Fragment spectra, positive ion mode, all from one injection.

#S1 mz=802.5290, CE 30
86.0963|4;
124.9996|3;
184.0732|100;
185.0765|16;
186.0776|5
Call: Probably PC 38:9, C46H74NO8P, as [M+H]+. The selected precursor is its M+2 isotope peak. RT = 6.0 min

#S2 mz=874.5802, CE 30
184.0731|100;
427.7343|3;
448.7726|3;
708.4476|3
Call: Ion C46H85NO12P+, likely [M+H]+ of C46H84NO12P; structure open. RT = 6.0 min.
Structure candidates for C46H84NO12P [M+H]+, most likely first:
- CCCCCCCCC=CCCCCCCCC(=O)OCC(COP(=O)([O-])OCC[N+](C)(C)C)OC(=O)CCCC=CCC1C(O)CC(O)OC1C=CC(O)CCCCC, p=0.08
- CCCCCCCCC=CCCCCCCCC(=O)OC(COC(=O)CCCCC(=O)CC1C(O)CC(O)C1C=CC(O)CCCCC)COP(=O)([O-])OCC[N+](C)(C)C, p=0.04
- CCCCCCC=CCCCCCCCCCC(=O)OC(COC(=O)CCCCC(=O)CC1C(O)CC(O)C1C=CC(O)CCCCC)COP(=O)([O-])OCC[N+](C)(C)C, p=0.03
- other, p=0.85
Peak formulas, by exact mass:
- 184.0731 = C5H15NO4P+

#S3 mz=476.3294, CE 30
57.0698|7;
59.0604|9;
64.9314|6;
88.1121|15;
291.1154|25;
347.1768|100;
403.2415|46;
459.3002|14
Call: Tentatively bis(2,4-ditert-butylphenyl) hydrogen phosphite, CC(C)(C)c1ccc(OP(O)Oc2ccc(C(C)(C)C)cc2C(C)(C)C)c(C(C)(C)C)c1 (C28H43O3P, [M+NH4]+). Class: Benzene and substituted derivatives. RT = 6.1 min.
Structure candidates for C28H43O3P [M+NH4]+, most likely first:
- bis(2,4-ditert-butylphenyl) hydrogen phosphite, CC(C)(C)c1ccc(OP(O)Oc2ccc(C(C)(C)C)cc2C(C)(C)C)c(C(C)(C)C)c1, p=0.55
- other, p=0.45
Peak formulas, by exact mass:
- 57.0698 = C4H9+
- 347.1768 = C20H28O3P+ (loss of C8H19N)
- 459.3002 = C28H44O3P+ (loss of NH3)

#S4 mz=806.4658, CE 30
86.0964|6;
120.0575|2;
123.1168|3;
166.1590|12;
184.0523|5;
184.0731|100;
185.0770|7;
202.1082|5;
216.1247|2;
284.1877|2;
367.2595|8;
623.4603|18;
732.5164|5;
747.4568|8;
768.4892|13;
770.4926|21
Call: By mass alone: 166.1590 C11H20N+, 86.0964 C5H12N+. RT = 6.1 min

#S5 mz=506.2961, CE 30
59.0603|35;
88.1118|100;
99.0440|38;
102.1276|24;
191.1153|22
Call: By mass alone: 102.1276 C6H16N+, 99.0440 C5H7O2+, 88.1118 C5H14N+, 59.0603 C2H7N2+. The spectrum may be mixed. RT = 6.2 min

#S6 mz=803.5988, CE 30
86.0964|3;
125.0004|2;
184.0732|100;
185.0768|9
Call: Probably PC 36:2;O, C44H84NO9P, as [M+H]+. The selected precursor is its M+1 isotope peak. RT = 6.4 min

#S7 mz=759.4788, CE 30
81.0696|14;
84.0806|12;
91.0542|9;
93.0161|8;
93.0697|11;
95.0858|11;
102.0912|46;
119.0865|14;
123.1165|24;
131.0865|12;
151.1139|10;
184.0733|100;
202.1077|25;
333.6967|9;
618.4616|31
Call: Best ion formula, uncertain: C43H69NO8P+. Class: Glycerophospholipids. The selected precursor is its M+1 isotope peak. RT = 6.5 min

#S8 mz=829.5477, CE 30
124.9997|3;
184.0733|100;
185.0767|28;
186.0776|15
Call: Best ion formula, uncertain: C47H78N2O8P+. Another ion of the same compound would help confirm this. RT = 6.5 min.
Peak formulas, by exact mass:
- 184.0733 = C5H15NO4P+
- 186.0776 = C11H10N2O+•

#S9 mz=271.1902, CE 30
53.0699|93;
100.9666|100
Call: Best ion formula, uncertain: C15H27O4+. Another ion of the same compound would help confirm this. Some main peaks are unassigned, so the spectrum may be mixed. The spectrum may be mixed. RT = 6.6 min

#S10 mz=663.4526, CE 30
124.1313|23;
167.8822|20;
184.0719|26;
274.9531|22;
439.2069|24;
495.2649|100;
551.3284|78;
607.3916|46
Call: Likely Tris(2,4-di-tert-butylphenyl)phosphate, CC(C)(C)c1ccc(OP(=O)(Oc2ccc(C(C)(C)C)cc2C(C)(C)C)Oc2ccc(C(C)(C)C)cc2C(C)(C)C)c(C(C)(C)C)c1 (C42H63O4P, [M+H]+). Class: Organic phosphoric acids and derivatives. RT = 6.7 min.
Structure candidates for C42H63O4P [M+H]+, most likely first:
- Tris(2,4-di-tert-butylphenyl)phosphate, CC(C)(C)c1ccc(OP(=O)(Oc2ccc(C(C)(C)C)cc2C(C)(C)C)Oc2ccc(C(C)(C)C)cc2C(C)(C)C)c(C(C)(C)C)c1, p=0.77
- tris(3,5-ditert-butylphenyl) phosphate, CC(C)(C)c1cc(OP(=O)(Oc2cc(C(C)(C)C)cc(C(C)(C)C)c2)Oc2cc(C(C)(C)C)cc(C(C)(C)C)c2)cc(C(C)(C)C)c1, p=0.04
- other, p=0.19
Peak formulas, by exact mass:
- 495.2649 = C30H40O4P+ (loss of C12H24)
- 551.3284 = C34H48O4P+ (loss of C8H16)
- 607.3916 = C38H56O4P+ (loss of C4H8)

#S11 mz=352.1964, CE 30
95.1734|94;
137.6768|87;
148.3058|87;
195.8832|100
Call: Best ion formula, uncertain: C15H30NO8+. Another ion of the same compound would help confirm this. Some main peaks are unassigned, so the spectrum may be mixed. The spectrum may be mixed. RT = 6.7 min

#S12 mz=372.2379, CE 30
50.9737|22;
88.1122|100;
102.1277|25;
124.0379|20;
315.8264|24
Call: By mass alone: 102.1277 C6H16N+, 88.1122 C5H14N+. The spectrum may be mixed. RT = 6.8 min

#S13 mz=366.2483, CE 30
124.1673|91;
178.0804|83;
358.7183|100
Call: Best ion formula, uncertain: C17H36NO7+. Another ion of the same compound would help confirm this. Some main peaks are unassigned, so the spectrum may be mixed. RT = 6.8 min

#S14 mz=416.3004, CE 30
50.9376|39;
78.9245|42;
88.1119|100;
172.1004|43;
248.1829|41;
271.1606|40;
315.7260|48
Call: Best ion formula, uncertain: C22H42NO6+. A better scan would help confirm this. Some main peaks are unassigned, so the spectrum may be mixed. The spectrum may be mixed. RT = 7.0 min

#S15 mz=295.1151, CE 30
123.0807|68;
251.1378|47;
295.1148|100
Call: Best ion formula, uncertain: C13H20NaO6+. Another ion of the same compound would help confirm this. The spectrum may be mixed. RT = 7.0 min.
Peak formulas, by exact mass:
- 123.0807 = C8H11O+ (loss of C5H9NaO5)
- 295.1148 = C13H20NaO6+ precursor

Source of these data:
Sample origin: Caenorhabditis elegans
Mass spectrometer: Thermo Orbitrap ID-X Tribrid
Medium: NGM plates with OP50, 51 mM NaCl
Time: day 1 adult
Method: positive mode lipidomics, C18
Material: whole worms (day 1 adults)
Genotype: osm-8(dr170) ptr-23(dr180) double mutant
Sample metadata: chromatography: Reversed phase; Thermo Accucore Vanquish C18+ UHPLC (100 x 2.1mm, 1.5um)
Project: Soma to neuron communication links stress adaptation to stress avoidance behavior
